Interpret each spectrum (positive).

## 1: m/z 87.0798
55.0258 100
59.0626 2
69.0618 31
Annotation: The ion is C5H11O+. This scan alone may not settle the call. Much of the strong signal is not assigned to this ion. RT = 13.7 min

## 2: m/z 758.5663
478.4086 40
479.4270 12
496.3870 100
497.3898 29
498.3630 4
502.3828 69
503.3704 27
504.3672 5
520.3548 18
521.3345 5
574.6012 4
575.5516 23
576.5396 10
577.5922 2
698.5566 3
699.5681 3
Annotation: Ion formula probably C42H81NO8P+. This scan alone may not settle the call. RT = 13.6 min

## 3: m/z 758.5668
478.3705 41
479.3907 13
496.3333 100
497.3472 32
498.3058 4
502.3323 73 C26H49NO6P+
503.3314 26
504.3439 6 C26H51NO6P+
520.3297 20
521.2889 7
574.5209 3
575.5577 25 C35H76O3P+
576.5336 10 C37H70NO3+
577.5636 3
698.5547 4
699.5299 3
Annotation: Ion formula probably C42H81NO8P+. This scan alone may not settle the call. Confidence 0.67. RT = 13.6 min

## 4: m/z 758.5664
422.3959 3
443.4171 2
478.3944 37
479.4086 11 C30H55O4+
496.3884 100
497.3970 32 C26H58O6P+
498.4116 6
502.3620 71 C27H53NO5P+
503.3503 25 C27H52O6P+
504.3688 5
519.2238 2
520.3675 20
521.3758 8
574.5612 3
575.5416 27 C38H71O3+
576.5542 11 C41H70N+
698.6094 4
699.5735 3
Annotation: Ion formula probably C42H81NO8P+. Confidence 0.62. RT = 13.6 min

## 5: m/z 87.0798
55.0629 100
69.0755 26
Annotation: Ion formula probably C5H11O+. This scan alone may not settle the call. Much of the strong signal is not assigned to this ion. RT = 13.7 min

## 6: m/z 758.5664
422.4341 2
478.4294 39
479.4440 13 C31H59O3+
496.4118 100 C26H59NO5P+
497.4283 34
498.4008 5
502.4080 74
503.3894 26
504.4377 6
520.3808 19
521.3846 6
574.5524 5
575.5792 27 C39H75O2+
576.5964 11
577.5582 3
698.6228 4
699.5536 4
700.5815 2
Annotation: Ion formula probably C42H81NO8P+. This scan alone may not settle the call. Confidence 0.66. RT = 13.7 min

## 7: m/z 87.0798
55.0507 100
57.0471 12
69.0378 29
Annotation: Ion formula probably C5H11O+. This scan alone may not settle the call. Much of the strong signal is not assigned to this ion. RT = 13.7 min

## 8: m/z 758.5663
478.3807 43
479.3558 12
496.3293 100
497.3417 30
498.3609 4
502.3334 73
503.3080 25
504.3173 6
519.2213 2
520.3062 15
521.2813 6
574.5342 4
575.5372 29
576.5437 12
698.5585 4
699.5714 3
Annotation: Ion formula probably C42H81NO8P+. This scan alone may not settle the call. RT = 13.7 min

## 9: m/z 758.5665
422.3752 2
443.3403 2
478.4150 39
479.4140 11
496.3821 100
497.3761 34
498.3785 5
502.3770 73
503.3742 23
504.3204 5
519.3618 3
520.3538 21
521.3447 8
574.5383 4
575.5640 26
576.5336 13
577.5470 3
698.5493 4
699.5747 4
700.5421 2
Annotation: Ion formula probably C42H81NO8P+. This scan alone may not settle the call. RT = 13.7 min

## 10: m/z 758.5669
443.2980 2
478.3834 44
479.3763 13 C29H51O5+
496.3673 100
497.3466 32
498.3339 6 C27H49NO5P+
502.3526 76 C23H53NO8P+
503.3495 26 C27H52O6P+
504.2874 4
519.2905 3
520.3059 19 C25H47NO8P+
521.3337 8
574.5533 4 C38H72NO2+
575.5217 27
576.5353 13 C37H70NO3+
577.5279 2
698.5232 5
699.5654 5 C41H80O6P+ loss of CHNO2
700.5958 2
Annotation: Tentatively the lipid PC 34:2 (C42H80NO8P, [M+H]+). Confidence 0.63. RT = 13.7 min

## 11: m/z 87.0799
55.0544 100 C4H7+ loss of CH4O
69.0610 27
Annotation: Likely formula C5H10O ([M+H]+, ion C5H11O+). Class: Organooxygen compounds. This scan alone may not settle the call. Confidence 0.83. RT = 13.6 min.
Structure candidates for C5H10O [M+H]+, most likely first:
  Isovaleraldehyde, CC(C)CC=O 14%
  2-methylbutanal, CCC(C)C=O 7%
  2-methyl-3-buten-2-ol, C=CC(C)(C)O 5%
  2-penten-1-ol, CCC=CCO 3%
  something else 71%

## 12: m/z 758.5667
422.4506 2
478.4066 39
479.3660 13 C29H52O3P+
496.3934 100 C29H55NO3P+
497.3918 31 C26H58O6P+
498.3897 5 C25H57NO6P+
502.3860 77
503.3796 25
504.3865 6
519.3026 2
520.3764 20 C27H55NO6P+
521.3597 7 C27H54O7P+
574.5811 5
575.5719 28
576.5641 11
577.5467 2
698.5643 4
699.5698 4
Annotation: Ion formula probably C42H81NO8P+. This scan alone may not settle the call. Confidence 0.67. RT = 13.7 min

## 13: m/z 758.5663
422.3537 3
443.3104 3
478.3931 39
479.3608 13
480.3903 2
496.3839 100
497.3796 33
498.3734 5 C28H53NO4P+
502.3640 73 C27H53NO5P+
503.3378 26
504.3801 5 C27H55NO5P+
519.3071 2
520.3442 19 C26H51NO7P+
521.3572 7 C27H54O7P+
574.5227 3
575.5374 25 C38H71O3+
576.5230 13
577.5088 3
698.5743 4
699.5646 3
Annotation: Ion formula probably C42H81NO8P+. This scan alone may not settle the call. Confidence 0.75. RT = 13.6 min

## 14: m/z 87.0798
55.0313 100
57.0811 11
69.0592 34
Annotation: Ion formula probably C5H11O+. This scan alone may not settle the call. Much of the strong signal is not assigned to this ion. RT = 13.8 min

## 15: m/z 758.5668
422.4518 2
478.4075 39
479.3979 12
496.3885 100
497.4006 35
498.3982 5
502.3914 73
503.3735 26
504.3765 6
519.3585 3
520.3821 19
521.3857 6
574.5240 4
575.5481 26 C35H76O3P+
576.5554 12 C41H70N+
698.5770 5
699.5828 3
Annotation: Ion formula probably C42H81NO8P+. This scan alone may not settle the call. Confidence 0.75. RT = 13.7 min

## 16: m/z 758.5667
422.3946 2
478.3624 38 C25H53NO5P+
479.3692 14
480.4097 2
496.3565 100 C28H51NO4P+
497.3567 31 C25H54O7P+
498.3475 5
502.3527 73 C23H53NO8P+
503.3211 24
504.3042 5 C25H47NO7P+
520.3095 19
521.2903 7
574.4709 3
575.5191 22
576.5124 12
698.5938 4
699.6064 3
Annotation: Tentatively the lipid PC 34:2 (C42H80NO8P, [M+H]+). This scan alone may not settle the call. Confidence 0.51. RT = 13.6 min

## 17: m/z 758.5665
443.3935 2
478.4221 43 C30H56NO3+
479.4333 13
496.3770 100 C25H55NO6P+
497.3908 31
498.3751 5
502.3972 79 C28H57NO4P+
503.3800 24
504.3762 4
519.2903 2
520.3737 20 C27H55NO6P+
521.3486 8
522.3409 2
574.5575 4 C38H72NO2+
575.5721 24
576.5412 10
577.5585 2
698.5951 4
699.5744 4
Annotation: Ion formula probably C42H81NO8P+. This scan alone may not settle the call. Confidence 0.77. RT = 13.7 min

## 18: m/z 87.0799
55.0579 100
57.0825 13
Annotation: The ion is C5H11O+. This scan alone may not settle the call. Much of the strong signal is not assigned to this ion. RT = 13.7 min

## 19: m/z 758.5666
422.3143 3
443.2650 2
478.3567 41
479.3414 13
496.3409 100 C24H51NO7P+
497.3400 29 C28H50O5P+
498.3396 5
502.3163 69
503.3132 24 C26H48O7P+
504.3373 5
520.3214 18
521.3021 7
574.5352 4
575.5151 23
576.5198 11
577.4938 2
698.5487 5 C40H77NO6P+ loss of C2H4O2
699.5192 2
Annotation: Ion formula probably C42H81NO8P+. This scan alone may not settle the call. Confidence 0.64. RT = 13.6 min

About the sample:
Organism or sample type: Homo sapiens
Acquired on: LTQ Orbitrap Velos (Thermo Scientific)
Material: maternal plasma
Data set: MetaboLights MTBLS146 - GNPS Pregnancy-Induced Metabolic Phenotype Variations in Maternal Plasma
Keywords: Homo sapiens
